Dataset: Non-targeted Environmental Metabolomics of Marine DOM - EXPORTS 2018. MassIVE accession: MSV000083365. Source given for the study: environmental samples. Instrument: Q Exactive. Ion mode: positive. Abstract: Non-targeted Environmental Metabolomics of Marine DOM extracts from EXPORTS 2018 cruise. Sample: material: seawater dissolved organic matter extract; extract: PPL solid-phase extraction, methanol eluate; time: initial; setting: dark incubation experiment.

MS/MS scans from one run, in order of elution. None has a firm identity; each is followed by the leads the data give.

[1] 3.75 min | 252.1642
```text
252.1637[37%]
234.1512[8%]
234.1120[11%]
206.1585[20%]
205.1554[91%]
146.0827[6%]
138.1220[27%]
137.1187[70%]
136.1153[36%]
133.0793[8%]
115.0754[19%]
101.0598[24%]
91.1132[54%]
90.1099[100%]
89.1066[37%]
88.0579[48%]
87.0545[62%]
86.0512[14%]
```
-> No confident formula. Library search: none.

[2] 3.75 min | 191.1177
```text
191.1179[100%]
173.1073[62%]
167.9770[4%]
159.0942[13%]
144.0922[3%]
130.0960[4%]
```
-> Mass differences fit H2O to 173.1073. Fragments with one fitting formula: 173.1073 C11H13N2+. Tentative formulas, best first: C11H15N2O+ (score 0.86, explains 46%). The first would be C11H14N2O as [M+H]+. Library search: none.

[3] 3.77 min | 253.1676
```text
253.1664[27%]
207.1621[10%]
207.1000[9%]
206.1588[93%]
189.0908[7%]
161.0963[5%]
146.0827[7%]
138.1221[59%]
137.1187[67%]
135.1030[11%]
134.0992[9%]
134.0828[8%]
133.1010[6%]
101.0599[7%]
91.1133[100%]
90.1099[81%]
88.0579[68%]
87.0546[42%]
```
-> Fragments with one fitting formula: 133.1010 C10H13+. No confident formula. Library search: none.

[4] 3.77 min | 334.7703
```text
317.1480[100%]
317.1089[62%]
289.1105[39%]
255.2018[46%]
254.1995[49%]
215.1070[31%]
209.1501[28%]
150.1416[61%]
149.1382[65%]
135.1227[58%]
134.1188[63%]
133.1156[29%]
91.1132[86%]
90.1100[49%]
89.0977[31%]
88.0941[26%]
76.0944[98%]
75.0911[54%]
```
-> No confident formula. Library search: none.

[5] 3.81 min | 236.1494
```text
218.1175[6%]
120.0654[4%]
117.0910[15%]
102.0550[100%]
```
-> Ion formula probably C10H22NO5+. Likely class: Carboxylic acids and derivatives.
Annotated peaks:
  102.0550 C4H8NO2+
  117.0910 C6H13O2+
  120.0654 C4H10NO3+

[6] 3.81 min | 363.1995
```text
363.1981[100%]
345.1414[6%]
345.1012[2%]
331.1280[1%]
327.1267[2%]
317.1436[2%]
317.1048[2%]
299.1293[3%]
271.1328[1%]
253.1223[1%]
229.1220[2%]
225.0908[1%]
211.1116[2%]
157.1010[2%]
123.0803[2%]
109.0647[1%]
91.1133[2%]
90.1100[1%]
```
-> Ion formula probably C15H32NaO8+. This ion alone may not settle the call.

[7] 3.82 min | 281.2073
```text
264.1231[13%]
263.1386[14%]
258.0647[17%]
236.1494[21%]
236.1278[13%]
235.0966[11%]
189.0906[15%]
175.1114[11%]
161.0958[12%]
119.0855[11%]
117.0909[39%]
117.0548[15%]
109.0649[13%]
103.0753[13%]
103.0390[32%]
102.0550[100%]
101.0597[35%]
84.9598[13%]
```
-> Mass differences fit C2H7N to 236.1494. Fragments with one fitting formula: 117.0909 C6H13O2+, 117.0548 C5H9O3+, 103.0753 C5H11O2+, 103.0390 C4H7O3+, 101.0597 C5H9O2+. Tentative formulas, best first: C12H29N2O5+ (score 0.18, explains 58%). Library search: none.

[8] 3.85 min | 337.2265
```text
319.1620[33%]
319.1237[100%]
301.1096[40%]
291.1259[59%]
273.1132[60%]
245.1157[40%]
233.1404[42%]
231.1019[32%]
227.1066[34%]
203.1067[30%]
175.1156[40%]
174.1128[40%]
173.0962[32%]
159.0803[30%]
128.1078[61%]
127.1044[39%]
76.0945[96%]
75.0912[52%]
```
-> Fragments with one fitting formula: 174.1128 C8H16NO3+. No confident formula. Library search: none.

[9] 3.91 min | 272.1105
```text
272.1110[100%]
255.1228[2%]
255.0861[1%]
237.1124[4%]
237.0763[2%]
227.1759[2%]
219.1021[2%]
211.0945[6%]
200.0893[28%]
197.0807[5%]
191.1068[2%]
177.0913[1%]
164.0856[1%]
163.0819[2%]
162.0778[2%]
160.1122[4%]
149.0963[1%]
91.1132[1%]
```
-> Ion formula probably C10H19NNaO6+. Likely class: Carboxylic acids and derivatives.
Annotated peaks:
  149.0963 C10H13O+
  197.0807 C10H13O4+ (loss of H6NNaO2)
  200.0893 C7H15NNaO4+ (loss of C3H4O2)
  211.0945 C9H16NaO4+ (loss of CH3NO2)
  272.1110 C10H19NNaO6+ precursor

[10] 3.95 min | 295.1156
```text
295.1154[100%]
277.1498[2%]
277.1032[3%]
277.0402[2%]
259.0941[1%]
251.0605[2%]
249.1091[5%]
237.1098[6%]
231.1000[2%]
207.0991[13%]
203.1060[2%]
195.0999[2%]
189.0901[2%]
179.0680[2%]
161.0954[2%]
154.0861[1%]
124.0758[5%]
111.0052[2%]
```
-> Composition C13H20NaO6+; not identified further. A better scan would help confirm this.
Annotated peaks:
  111.0052 C3H4NaO3+
  161.0954 C11H13O+
  179.0680 C8H12NaO3+
  195.0999 C9H16NaO3+
  203.1060 C13H15O2+ (loss of H5NaO4)
  207.0991 C10H16NaO3+ (loss of C3H4O3)
  231.1000 C12H16NaO3+ (loss of CH2O2 + H2O)
  237.1098 C11H18NaO4+ (loss of C2H2O2)
  249.1091 C12H18NaO4+ (loss of CH2O2)
  295.1154 C13H20NaO6+ precursor

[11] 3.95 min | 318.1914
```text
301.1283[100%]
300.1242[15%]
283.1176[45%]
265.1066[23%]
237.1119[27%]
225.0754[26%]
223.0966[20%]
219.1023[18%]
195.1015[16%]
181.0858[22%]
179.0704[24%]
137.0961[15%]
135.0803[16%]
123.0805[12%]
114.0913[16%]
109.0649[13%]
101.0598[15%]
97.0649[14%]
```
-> Ion formula probably C15H28NO6+. This ion alone may not settle the call.

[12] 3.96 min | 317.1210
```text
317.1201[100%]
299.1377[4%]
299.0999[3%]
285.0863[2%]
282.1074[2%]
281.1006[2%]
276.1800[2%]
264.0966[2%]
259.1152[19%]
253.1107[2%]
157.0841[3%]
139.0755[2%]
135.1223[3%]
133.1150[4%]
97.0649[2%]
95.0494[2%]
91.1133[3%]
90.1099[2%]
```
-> C12H22NaO8+; most likely C12H22O8 as [M+Na]+. No structure assigned. Likely class: Carboxylic acids and derivatives. A better scan would help confirm this.
Annotated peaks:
  95.0494 C6H7O+
  97.0649 C6H9O+
  139.0755 C8H11O2+
  157.0841 C6H14NaO3+
  259.1152 C10H20NaO6+ (loss of C2H2O2)
  317.1201 C12H22NaO8+ precursor
Candidates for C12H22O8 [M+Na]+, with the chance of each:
  O=C(O)CCOCCOCCOCCOCCC(=O)O (28%)
  not listed (72%)

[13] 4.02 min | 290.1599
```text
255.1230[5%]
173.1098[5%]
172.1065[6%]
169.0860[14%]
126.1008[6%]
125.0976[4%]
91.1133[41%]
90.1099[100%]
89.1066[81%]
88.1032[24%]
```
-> Composition C13H24NO6+; not identified further. A better scan would help confirm this. Much of the strong signal is not assigned to this ion.

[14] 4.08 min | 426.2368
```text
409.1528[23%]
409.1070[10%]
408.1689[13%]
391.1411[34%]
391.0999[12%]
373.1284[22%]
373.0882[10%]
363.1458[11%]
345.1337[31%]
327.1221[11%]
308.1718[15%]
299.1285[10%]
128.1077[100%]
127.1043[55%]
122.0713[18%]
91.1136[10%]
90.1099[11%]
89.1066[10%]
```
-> Fragments with one fitting formula: 122.0713 C6H8N3+. No confident formula. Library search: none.

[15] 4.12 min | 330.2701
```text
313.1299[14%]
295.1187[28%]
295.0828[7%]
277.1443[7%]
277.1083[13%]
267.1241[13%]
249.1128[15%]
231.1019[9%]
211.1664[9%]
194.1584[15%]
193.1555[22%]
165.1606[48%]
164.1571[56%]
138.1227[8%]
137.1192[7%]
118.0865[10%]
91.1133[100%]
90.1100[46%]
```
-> Fragments with one fitting formula: 118.0865 C5H12NO2+. No confident formula. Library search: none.

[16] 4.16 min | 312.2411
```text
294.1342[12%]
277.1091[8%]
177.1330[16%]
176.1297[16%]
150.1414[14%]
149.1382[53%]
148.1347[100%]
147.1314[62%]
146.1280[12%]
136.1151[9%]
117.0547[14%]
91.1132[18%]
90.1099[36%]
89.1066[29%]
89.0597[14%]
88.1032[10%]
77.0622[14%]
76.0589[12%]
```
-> Fragments with one fitting formula: 89.0597 C4H9O2+. No confident formula. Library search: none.

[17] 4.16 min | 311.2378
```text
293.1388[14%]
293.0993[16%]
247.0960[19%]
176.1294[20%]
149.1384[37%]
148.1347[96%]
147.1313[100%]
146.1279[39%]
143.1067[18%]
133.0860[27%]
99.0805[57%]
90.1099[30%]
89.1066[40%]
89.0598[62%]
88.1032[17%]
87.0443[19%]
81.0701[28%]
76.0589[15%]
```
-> Fragments with one fitting formula: 99.0805 C6H11O+, 89.0598 C4H9O2+, 87.0443 C4H7O2+, 81.0701 C6H9+. Possible markers: 89.0598 (polyethylene glycol unit). No confident formula. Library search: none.

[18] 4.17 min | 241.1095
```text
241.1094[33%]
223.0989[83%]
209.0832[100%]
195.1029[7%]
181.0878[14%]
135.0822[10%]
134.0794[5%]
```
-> Mass differences fit H2O to 223.0989, CH4O to 209.0832, C2H4O2 to 181.0878. No confident formula. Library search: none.

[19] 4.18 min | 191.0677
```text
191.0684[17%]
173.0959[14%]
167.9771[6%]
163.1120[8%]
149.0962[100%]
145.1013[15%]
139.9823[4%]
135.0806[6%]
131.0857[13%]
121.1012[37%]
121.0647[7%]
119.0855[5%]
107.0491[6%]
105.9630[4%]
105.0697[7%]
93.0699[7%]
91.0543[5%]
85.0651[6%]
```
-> Composition C9H12NaO3+; not identified further. This ion alone may not settle the call. Much of the strong signal is not assigned to this ion.

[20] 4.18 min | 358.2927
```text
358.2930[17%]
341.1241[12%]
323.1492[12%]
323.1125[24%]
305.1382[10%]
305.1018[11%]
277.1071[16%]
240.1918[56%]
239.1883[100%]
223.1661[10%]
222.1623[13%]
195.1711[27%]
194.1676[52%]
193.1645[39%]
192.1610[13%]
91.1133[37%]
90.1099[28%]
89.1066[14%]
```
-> No confident formula. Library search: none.

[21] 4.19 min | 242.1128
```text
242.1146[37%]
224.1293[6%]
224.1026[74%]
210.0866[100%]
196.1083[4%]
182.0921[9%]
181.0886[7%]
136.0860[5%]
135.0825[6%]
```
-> C10H16N3O4+; most likely C10H15N3O4 as [M+H]+. No structure assigned.
Annotated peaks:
  182.0921 C8H12N3O2+ (loss of C2H4O2)
  196.1083 C9H14N3O2+ (loss of CH2O2)
  210.0866 C9H12N3O3+ (loss of CH4O)
  224.1026 C10H14N3O3+ (loss of H2O)
  242.1146 C10H16N3O4+ precursor

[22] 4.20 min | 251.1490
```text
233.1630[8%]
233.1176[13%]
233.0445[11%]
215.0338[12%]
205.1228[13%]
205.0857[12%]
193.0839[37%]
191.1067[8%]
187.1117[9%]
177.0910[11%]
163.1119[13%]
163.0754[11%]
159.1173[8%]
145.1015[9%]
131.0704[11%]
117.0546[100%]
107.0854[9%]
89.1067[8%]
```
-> Ion formula probably C11H23O6+.
Annotated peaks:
  107.0854 C8H11+
  117.0546 C5H9O3+
  131.0704 C6H11O3+
  163.0754 C10H11O2+ (loss of CH12O4)

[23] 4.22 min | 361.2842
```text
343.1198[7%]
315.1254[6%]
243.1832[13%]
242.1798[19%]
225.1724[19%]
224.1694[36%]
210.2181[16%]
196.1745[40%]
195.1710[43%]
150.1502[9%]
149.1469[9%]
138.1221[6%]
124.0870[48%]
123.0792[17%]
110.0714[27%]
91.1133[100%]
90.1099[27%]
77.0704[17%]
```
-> Fragments with one fitting formula: 124.0870 C6H10N3+, 110.0714 C5H8N3+. Possible markers: 110.0714 (histidine immonium). No confident formula. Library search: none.

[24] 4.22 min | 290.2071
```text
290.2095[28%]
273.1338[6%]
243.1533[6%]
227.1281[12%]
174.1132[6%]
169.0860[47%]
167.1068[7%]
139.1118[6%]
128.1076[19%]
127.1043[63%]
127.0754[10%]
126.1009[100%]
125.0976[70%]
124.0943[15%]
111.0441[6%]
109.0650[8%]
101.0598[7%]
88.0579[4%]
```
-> Fragments with one fitting formula: 139.1118 C9H15O+, 127.0754 C7H11O2+, 111.0441 C6H7O2+, 101.0598 C5H9O2+. No confident formula. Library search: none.

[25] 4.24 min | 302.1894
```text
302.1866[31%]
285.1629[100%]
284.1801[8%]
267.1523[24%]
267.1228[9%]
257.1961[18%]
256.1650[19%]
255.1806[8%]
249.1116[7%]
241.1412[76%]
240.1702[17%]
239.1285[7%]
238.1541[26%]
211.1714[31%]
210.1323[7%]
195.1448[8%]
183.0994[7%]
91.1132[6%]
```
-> Mass differences fit NH3 to 285.1629, H2O + NH3 to 267.1523. No confident formula. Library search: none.
